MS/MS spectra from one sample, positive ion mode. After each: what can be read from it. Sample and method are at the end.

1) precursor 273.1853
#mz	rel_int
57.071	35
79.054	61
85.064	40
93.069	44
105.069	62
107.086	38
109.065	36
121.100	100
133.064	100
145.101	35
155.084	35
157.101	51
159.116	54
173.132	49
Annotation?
Tentative composition C18H25O2+. tR 60 s.
Annotated peaks: 173.132: C13H17+ (loss of C5H8O2) | 157.101: C12H13+ (loss of C6H12O2) | 145.101: C11H13+ (loss of C7H12O2) | 133.064: C9H9O+ (loss of C9H16O) | 109.065: C7H9O+ (loss of C11H16O) | 107.086: C8H11+ (loss of C10H14O2) | 105.069: C8H9+ (loss of C10H16O2) | 93.069: C7H9+ (loss of C11H16O2) | 79.054: C6H7+ (loss of C12H18O2)

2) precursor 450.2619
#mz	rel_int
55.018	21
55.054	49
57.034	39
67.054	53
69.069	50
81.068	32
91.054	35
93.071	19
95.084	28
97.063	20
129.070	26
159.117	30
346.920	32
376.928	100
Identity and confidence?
The ion is C21H41NO7P+. A better scan would help confirm this. tR 59 s.

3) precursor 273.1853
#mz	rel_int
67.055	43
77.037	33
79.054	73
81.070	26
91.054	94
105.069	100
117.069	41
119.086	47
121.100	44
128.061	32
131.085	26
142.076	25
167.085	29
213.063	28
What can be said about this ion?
Fragments with one fitting formula: 131.085 C10H11+, 121.100 C9H13+, 119.086 C9H11+, 117.069 C9H9+, 105.069 C8H9+, 91.054 C7H7+, 81.070 C6H9+, 79.054 C6H7+, 67.055 C5H7+. Formula: undetermined. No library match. tR 60 s.

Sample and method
Organism: Tunicata
Mass spectrometer: 6545 Q-TOF LC/MS
Study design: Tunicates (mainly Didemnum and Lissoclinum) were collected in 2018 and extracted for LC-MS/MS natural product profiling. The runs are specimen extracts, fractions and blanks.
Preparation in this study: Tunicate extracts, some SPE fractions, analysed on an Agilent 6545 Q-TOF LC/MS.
Material: tunicate
Method: Agilent 6545 Q-TOF LC/MS
Study: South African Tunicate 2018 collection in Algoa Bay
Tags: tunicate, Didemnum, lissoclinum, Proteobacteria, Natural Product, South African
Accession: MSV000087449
